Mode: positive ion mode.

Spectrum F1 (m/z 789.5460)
# Tall (over 40%)
281.1891 299.2008 409.3825 [C30H49+]
# Medium (10 to 40%)
88.0775 184.0734 191.1790 [C14H23+] 253.1973 [C19H25+] 313.1743 [C15H30KO4+] 410.3856 410.3950 415.2444
# Short (up to 10%)
80.9541 95.0849 [C7H11+] 109.1029 111.1219 121.1021 [C9H13+] 126.0508 137.0957 [C9H13O+] 137.1353 149.1359 161.0949 [C11H13O+] 175.1438 177.1669 203.1948 225.1643 [C17H21+] 231.2151 239.2284 241.1534 [C12H26KO2+] 256.1928 345.2425 [C22H33O3+] 355.2285 [C23H31O3+] 373.2291 [C25H34K+] 594.5120 595.4918 [C36H67O6+] 671.4872 [C47H68K+] 787.5812
Which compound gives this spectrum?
Tentative composition C48H78KO6+. Another ion of the same compound would help confirm this. Eluted at 18.1 min.

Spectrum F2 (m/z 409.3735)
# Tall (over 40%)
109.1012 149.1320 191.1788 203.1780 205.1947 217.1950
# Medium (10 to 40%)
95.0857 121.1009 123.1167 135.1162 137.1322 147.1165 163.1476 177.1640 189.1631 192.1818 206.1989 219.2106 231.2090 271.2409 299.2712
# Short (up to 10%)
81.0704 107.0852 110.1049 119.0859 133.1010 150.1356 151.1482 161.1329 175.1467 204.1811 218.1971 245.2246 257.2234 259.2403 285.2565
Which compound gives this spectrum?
Fragments with one fitting formula: 81.0704 C6H9+. No formula scored well. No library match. Eluted at 18.1 min.

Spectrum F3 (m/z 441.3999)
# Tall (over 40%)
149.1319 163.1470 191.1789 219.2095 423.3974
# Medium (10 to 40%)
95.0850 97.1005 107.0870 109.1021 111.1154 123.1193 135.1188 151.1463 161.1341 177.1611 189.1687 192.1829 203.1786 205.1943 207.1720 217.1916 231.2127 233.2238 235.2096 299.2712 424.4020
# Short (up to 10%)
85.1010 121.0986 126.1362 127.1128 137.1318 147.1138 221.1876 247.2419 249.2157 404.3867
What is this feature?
Fragments with one fitting formula: 111.1154 C8H15+, 109.1021 C8H13+, 107.0870 C8H11+, 97.1005 C7H13+, 85.1010 C6H13+. Formula candidates: C26H53N2O3+ (83% of fragment height). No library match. Eluted at 18.1 min.

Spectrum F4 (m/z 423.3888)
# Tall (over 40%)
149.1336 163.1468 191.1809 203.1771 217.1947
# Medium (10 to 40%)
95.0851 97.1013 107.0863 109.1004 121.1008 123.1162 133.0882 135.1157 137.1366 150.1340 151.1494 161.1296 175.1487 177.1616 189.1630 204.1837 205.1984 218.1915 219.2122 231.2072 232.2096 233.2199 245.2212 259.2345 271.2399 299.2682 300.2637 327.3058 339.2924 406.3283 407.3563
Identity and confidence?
Fragments with one fitting formula: 151.1494 C11H19+, 149.1336 C11H17+, 107.0863 C8H11+, 97.1013 C7H13+. No formula scored well. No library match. Eluted at 18.1 min.

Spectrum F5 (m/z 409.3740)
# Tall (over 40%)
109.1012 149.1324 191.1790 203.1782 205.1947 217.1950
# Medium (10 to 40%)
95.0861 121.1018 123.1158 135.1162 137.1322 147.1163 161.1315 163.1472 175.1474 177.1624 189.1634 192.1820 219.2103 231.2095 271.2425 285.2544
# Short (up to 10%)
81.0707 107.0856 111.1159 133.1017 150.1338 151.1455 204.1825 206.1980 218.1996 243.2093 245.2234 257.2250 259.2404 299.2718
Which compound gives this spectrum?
Fragments with one fitting formula: 121.1018 C9H13+, 111.1159 C8H15+, 95.0861 C7H11+, 81.0707 C6H9+. No formula scored well. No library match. Eluted at 18.1 min.

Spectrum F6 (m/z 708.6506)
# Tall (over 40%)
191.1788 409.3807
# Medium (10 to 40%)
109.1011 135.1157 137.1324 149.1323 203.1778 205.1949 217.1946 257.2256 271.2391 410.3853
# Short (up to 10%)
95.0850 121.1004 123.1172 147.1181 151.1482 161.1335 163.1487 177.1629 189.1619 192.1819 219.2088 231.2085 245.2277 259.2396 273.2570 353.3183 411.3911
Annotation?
Tentative composition C48H84NO2+. The selected precursor is its M+2 isotope peak. Eluted at 18.2 min.

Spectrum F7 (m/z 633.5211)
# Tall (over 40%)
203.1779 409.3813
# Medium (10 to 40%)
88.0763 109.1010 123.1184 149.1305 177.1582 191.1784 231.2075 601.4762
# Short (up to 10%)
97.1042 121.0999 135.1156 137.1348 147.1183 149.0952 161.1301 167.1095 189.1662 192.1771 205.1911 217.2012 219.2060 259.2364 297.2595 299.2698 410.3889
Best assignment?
Fragments with one fitting formula: 123.1184 C9H15+, 88.0763 C4H10NO+. Formula candidates: C38H69N2O5+ (89% of fragment height). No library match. Eluted at 18.2 min.

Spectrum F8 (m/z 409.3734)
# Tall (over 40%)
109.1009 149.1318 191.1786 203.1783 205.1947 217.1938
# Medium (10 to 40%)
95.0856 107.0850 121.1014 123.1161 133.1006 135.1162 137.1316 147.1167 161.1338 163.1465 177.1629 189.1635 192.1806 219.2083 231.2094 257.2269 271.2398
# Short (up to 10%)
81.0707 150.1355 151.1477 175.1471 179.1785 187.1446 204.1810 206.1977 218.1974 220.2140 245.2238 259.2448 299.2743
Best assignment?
Fragments with one fitting formula: 121.1014 C9H13+, 81.0707 C6H9+. No formula scored well. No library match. Eluted at 18.2 min.

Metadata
Source given for the study: eudicotyledons
Acquired on: Maxis II q-TOF
Preparation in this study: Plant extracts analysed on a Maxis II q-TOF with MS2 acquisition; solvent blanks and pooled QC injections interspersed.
Material: stem
Dataset: Various plant parts
